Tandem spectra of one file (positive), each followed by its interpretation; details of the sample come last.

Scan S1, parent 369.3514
* {95.0852, 4} (C7H11+)
* {97.1007, 2} (C7H13+)
* {109.1010, 6} (C8H13+)
* {111.1170, 2} (C8H15+)
* {121.1012, 3} (C9H13+)
* {123.1167, 3} (C9H15+)
* {128.9536, 37}
* {133.1011, 2} (C10H13+)
* {135.1169, 10} (C10H15+)
* {147.1168, 13} (C11H15+)
* {149.1326, 6} (C11H17+)
* {161.1326, 13} (C12H17+)
* {163.1484, 2} (C12H19+)
* {175.1480, 5} (C13H19+)
* {189.1636, 4} (C14H21+)
* {193.1956, 2} (C14H25+)
* {201.1644, 2} (C15H21+)
* {202.9221, 2}
* {203.1796, 5} (C15H23+)
* {204.9401, 2}
* {205.1952, 2} (C15H25+)
* {215.1797, 5} (C16H23+)
* {217.1956, 2} (C16H25+)
* {219.2110, 2} (C16H27+)
* {229.1949, 3} (C17H25+)
* {233.2263, 5} (C17H29+)
* {243.2105, 5} (C18H27+)
* {245.2265, 1} (C18H29+)
* {247.2417, 3} (C18H31+)
* {257.2263, 5} (C19H29+)
* {259.2418, 6} (C19H31+)
* {260.8809, 3}
* {273.2572, 3} (C20H33+)
* {286.9427, 2}
* {287.2729, 4} (C21H35+)
* {369.3514, 100} (C27H45+ (precursor))
Assignment: [M+H-H2O]+ of C27H46O; best candidate, uncertain: Cholesterol, CC(C)CCCC(C)C1CCC2C3CC=C4CC(O)CCC4(C)C3CCC12C. Likely class: Steroids and steroid derivatives. tR 1.1 min.
Ranked candidates for C27H46O [M+H-H2O]+: Cholesterol, CC(C)CCCC(C)C1CCC2C3CC=C4CC(O)CCC4(C)C3CCC12C (59%); none of these (41%)

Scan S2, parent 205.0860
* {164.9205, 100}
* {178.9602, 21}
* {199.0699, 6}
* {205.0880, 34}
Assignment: Likely inorganic or metal-containing ion. A better scan would help confirm this. tR 1.2 min.

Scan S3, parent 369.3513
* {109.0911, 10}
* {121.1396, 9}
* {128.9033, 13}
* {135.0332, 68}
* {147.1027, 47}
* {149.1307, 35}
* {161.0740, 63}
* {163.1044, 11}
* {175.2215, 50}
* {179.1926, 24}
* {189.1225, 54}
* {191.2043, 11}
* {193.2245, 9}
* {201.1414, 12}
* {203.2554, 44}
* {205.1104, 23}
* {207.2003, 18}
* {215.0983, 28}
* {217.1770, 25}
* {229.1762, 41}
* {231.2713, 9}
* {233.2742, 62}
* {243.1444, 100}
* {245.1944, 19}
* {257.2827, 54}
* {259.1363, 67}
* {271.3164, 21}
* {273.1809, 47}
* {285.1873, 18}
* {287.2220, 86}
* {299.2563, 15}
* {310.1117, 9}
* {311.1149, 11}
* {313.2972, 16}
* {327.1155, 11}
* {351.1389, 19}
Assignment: Composition C27H45+; not identified further. A better scan would help confirm this. Some main peaks are unassigned, so the spectrum may be mixed. tR 1.6 min.

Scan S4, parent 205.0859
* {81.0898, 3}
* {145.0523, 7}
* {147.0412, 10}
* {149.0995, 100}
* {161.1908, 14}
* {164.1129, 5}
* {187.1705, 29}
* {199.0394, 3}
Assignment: Likely inorganic or metal-containing ion. A better scan would help confirm this. tR 1.7 min.

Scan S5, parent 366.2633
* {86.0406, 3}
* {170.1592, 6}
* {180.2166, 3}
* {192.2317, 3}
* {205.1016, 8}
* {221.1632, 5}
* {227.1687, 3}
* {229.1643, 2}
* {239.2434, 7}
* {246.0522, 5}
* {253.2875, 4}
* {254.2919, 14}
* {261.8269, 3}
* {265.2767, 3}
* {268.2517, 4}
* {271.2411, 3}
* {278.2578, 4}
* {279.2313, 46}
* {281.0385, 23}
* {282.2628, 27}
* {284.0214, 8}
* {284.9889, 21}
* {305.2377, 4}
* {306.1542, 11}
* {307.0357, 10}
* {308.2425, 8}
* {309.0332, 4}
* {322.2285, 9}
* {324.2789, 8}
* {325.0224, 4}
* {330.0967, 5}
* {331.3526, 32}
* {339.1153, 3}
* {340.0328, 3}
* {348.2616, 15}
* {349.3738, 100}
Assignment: Best ion formula, uncertain: C21H36NO4+. A better scan would help confirm this. Some main peaks are unassigned, so the spectrum may be mixed. tR 1.7 min.

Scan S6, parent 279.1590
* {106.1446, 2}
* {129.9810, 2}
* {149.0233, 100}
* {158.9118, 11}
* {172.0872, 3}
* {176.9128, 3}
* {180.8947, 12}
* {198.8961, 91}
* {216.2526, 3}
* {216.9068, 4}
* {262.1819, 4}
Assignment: C16H23O4+; most likely C16H22O4 as [M+H]+. No structure assigned. tR 2.2 min.

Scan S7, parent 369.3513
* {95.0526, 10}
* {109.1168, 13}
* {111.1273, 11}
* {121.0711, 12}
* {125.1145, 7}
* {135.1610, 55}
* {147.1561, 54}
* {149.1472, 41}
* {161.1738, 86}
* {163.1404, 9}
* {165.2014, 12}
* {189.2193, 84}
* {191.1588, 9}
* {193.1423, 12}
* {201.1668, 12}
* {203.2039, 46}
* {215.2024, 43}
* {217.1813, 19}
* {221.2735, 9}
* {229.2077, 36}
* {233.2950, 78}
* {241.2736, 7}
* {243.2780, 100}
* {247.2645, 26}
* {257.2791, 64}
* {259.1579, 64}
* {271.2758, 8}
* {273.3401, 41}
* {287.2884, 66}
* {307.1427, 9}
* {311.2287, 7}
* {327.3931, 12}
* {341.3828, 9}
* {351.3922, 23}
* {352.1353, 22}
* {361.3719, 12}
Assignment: Composition C27H45+; not identified further. A better scan would help confirm this. Some main peaks are unassigned, so the spectrum may be mixed. tR 2.2 min.

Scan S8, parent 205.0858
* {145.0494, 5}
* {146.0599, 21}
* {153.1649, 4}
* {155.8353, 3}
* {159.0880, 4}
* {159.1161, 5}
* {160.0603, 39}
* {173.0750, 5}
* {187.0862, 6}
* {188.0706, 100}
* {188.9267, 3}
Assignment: Composition C12H13O3+; not identified further. A better scan would help confirm this. tR 2.3 min.

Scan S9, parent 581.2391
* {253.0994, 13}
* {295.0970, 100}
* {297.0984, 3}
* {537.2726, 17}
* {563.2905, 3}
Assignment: Best ion formula, uncertain: C33H33N4O6+. Likely class: Tetrapyrroles and derivatives. A better scan would help confirm this. tR 2.4 min.

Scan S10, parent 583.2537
* {285.1471, 4}
* {295.1432, 9} (C18H19N2O2+)
* {296.1555, 14} (C23H20+•)
* {297.1338, 100}
* {298.1725, 4}
* {299.1571, 10}
* {510.3222, 3}
* {524.3094, 2}
* {538.4130, 2}
* {539.3801, 12}
* {565.3157, 11}
* {566.2731, 20}
Assignment: Best ion formula, uncertain: C33H35N4O6+. A better scan would help confirm this. tR 2.5 min.

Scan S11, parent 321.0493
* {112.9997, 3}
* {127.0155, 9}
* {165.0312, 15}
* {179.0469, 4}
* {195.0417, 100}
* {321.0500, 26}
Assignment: Candidate ion formulas, none certain: C8H19O9P2+, score 0.88. Top candidate: [M+H]+ of C8H18O9P2. Under C8H19O9P2+: main product ions: 195.0417 C6H12O5P+, 165.0312 C5H10O4P+, 127.0155 C2H8O4P+. tR 2.5 min.

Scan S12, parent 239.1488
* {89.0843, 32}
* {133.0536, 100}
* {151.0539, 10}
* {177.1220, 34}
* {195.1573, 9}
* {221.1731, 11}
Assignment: Composition C10H23O6+; not identified further. A better scan would help confirm this. Some main peaks are unassigned, so the spectrum may be mixed. tR 2.5 min.

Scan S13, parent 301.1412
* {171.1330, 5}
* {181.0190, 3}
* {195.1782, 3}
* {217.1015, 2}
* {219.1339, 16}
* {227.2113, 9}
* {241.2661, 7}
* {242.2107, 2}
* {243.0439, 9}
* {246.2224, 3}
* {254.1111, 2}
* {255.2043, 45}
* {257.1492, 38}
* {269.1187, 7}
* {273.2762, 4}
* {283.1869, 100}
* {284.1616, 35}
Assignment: Best ion formula, uncertain: C16H22NaO4+. A better scan would help confirm this. Some main peaks are unassigned, so the spectrum may be mixed. tR 2.6 min.

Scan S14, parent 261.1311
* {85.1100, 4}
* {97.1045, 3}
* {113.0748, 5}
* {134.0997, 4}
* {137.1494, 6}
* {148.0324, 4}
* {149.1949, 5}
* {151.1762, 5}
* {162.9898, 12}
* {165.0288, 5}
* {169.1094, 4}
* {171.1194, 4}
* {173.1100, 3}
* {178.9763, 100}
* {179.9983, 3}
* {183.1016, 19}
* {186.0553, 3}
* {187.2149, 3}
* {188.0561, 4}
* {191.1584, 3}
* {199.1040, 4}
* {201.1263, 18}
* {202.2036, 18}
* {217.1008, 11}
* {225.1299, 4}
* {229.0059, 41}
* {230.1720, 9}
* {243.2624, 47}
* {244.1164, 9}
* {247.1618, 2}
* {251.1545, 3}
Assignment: Best ion formula, uncertain: C10H22NaO6+. Another ion of the same compound would help confirm this. Some main peaks are unassigned, so the spectrum may be mixed. tR 2.7 min.

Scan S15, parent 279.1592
* {95.0847, 5} (C7H11+)
* {99.0340, 3}
* {108.0287, 3}
* {109.1017, 4}
* {128.9532, 8}
* {131.0831, 3}
* {149.0233, 100} (C8H5O3+)
* {156.9483, 9}
* {191.1038, 4}
* {196.9405, 9}
* {202.7671, 3}
* {204.0914, 3}
* {221.1147, 6}
* {229.9059, 4}
* {262.1794, 5}
* {263.8882, 3}
Assignment: C16H23O4+; most likely C16H22O4 as [M+H]+. No structure assigned. A better scan would help confirm this. tR 2.8 min.
Ranked candidates for C16H22O4 [M+H]+: Dibutyl phthalate, CCCCOC(=O)c1ccccc1C(=O)OCCCC (29%); Diisobutyl phthalate, CC(C)COC(=O)c1ccccc1C(=O)OCC(C)C (9%); MEHP, CCCCC(CC)COC(=O)c1ccccc1C(=O)O (6%); Octyl hydrogen phthalate, CCCCCCCCOC(=O)c1ccccc1C(=O)O (4%); none of these (52%)

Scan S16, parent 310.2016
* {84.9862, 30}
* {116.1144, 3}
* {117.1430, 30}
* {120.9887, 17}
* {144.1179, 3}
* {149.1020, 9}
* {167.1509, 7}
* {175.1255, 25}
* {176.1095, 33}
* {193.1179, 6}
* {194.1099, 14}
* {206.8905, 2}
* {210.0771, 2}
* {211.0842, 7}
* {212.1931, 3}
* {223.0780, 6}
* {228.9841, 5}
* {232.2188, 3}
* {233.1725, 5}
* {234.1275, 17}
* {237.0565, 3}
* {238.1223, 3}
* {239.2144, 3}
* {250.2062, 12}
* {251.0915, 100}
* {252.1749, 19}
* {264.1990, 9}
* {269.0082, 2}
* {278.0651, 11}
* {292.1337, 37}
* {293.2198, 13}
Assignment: Best ion formula, uncertain: C17H28NO4+. A better scan would help confirm this. Some main peaks are unassigned, so the spectrum may be mixed. tR 3.0 min.

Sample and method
Species: Homo sapiens
Instrument: LTQ Velos ETD
Sample: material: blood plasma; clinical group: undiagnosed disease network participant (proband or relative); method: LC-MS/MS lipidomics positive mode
Title: Undiagnosed Disease Network Study Results, Plasma lipidomics and metabolomics
